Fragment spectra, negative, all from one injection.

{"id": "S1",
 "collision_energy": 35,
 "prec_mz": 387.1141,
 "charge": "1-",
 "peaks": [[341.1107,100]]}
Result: Tentative composition C13H23O13-. This ion alone may not settle the call. Eluted at 15.8 min.

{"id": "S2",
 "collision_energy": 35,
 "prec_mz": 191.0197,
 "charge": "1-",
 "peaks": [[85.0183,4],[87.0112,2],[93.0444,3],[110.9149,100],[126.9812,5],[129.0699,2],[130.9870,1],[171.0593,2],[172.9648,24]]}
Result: Likely inorganic or metal-containing ion. The spectrum may be mixed. Eluted at 16.1 min.

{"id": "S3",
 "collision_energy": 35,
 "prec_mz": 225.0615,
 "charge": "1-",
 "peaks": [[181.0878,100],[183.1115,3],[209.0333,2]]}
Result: Tentative composition C7H13O8-. This scan alone may not settle the call. Much of the strong signal is not assigned to this ion. The spectrum may be mixed. Eluted at 16.7 min.

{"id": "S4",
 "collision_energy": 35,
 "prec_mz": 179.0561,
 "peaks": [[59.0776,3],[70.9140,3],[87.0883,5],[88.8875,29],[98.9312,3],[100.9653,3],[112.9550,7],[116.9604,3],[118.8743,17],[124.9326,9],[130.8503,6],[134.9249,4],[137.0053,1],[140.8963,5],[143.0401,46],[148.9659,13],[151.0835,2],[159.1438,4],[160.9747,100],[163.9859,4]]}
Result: Tentative composition C6H11O6-. Much of the strong signal is not assigned to this ion. Eluted at 16.5 min.

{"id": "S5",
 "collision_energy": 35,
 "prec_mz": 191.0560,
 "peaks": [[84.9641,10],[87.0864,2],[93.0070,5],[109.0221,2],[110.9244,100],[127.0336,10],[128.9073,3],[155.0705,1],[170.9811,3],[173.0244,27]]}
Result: Tentative composition C7H11O6-. Much of the strong signal is not assigned to this ion. The spectrum may be mixed. Eluted at 16.6 min.

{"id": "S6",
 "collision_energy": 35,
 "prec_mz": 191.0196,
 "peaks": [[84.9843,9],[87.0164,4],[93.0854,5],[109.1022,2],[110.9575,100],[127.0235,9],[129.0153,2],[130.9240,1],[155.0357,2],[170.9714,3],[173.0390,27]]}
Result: Tentative composition C6H7O7-. This scan alone may not settle the call. Much of the strong signal is not assigned to this ion. The spectrum may be mixed. Eluted at 16.7 min.

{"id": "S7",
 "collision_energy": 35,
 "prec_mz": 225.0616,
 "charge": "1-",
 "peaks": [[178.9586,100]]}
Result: Tentative composition C7H13O8-. This ion alone may not settle the call. Much of the strong signal is not assigned to this ion. Eluted at 15.8 min.

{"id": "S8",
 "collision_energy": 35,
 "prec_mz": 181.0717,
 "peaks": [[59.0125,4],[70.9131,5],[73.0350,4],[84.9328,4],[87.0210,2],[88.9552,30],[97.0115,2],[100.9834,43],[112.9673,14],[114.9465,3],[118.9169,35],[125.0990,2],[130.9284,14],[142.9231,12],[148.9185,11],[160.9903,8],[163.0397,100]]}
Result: Tentative composition C6H13O6-. Much of the strong signal is not assigned to this ion. Eluted at 16.1 min.

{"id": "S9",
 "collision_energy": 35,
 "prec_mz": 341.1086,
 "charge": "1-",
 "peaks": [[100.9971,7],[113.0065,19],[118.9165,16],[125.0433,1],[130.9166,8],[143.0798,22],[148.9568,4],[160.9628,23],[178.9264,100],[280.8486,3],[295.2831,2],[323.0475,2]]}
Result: Tentative composition C12H21O11-. This scan alone may not settle the call. Much of the strong signal is not assigned to this ion. Eluted at 16.0 min.

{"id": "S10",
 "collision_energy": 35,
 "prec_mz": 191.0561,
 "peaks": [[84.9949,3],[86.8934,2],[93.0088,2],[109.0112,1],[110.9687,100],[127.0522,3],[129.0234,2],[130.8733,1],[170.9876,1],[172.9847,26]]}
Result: Tentative composition C7H11O6-. Much of the strong signal is not assigned to this ion. The spectrum may be mixed. Eluted at 16.0 min.

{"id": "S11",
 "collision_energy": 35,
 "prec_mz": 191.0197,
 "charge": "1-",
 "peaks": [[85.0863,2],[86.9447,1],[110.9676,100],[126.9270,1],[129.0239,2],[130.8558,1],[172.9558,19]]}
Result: Tentative composition C6H7O7-. Much of the strong signal is not assigned to this ion. The spectrum may be mixed. Eluted at 15.5 min.

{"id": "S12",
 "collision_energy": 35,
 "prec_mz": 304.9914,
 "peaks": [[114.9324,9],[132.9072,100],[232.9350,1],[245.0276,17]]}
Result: Likely inorganic or metal-containing ion. Eluted at 16.5 min.

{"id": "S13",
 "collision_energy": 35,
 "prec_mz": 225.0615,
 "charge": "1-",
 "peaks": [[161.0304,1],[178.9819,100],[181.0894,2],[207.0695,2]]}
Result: Tentative composition C7H13O8-. Much of the strong signal is not assigned to this ion. Eluted at 16.4 min.

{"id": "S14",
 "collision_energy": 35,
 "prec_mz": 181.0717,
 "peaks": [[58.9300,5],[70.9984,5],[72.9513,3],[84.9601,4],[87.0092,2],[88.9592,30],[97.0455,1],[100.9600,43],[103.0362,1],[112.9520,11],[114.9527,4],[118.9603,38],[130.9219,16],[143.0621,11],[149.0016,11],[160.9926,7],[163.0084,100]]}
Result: Tentative composition C6H13O6-. Much of the strong signal is not assigned to this ion. Eluted at 15.6 min.

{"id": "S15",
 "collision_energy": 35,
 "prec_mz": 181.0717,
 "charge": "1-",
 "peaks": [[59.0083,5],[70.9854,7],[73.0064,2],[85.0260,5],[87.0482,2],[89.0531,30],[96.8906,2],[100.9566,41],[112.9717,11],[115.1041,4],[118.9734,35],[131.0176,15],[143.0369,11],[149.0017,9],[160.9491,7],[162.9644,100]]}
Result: Tentative composition C6H13O6-. Much of the strong signal is not assigned to this ion. Eluted at 16.7 min.

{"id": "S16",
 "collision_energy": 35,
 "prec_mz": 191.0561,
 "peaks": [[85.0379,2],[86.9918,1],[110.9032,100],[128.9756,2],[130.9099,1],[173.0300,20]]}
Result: Tentative composition C7H11O6-. Much of the strong signal is not assigned to this ion. The spectrum may be mixed. Eluted at 15.4 min.

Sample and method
Listed for the study as a whole: Petroselinum crispum, blank sample
Instrument: LTQ-FT (Thermo Fisher Scientific)
Run details: organism: Petroselinum crispum; treatment: greenhouse grown; tissue: shoot; cultivar: Paramount
Dataset: LC-MS analysis of parsley
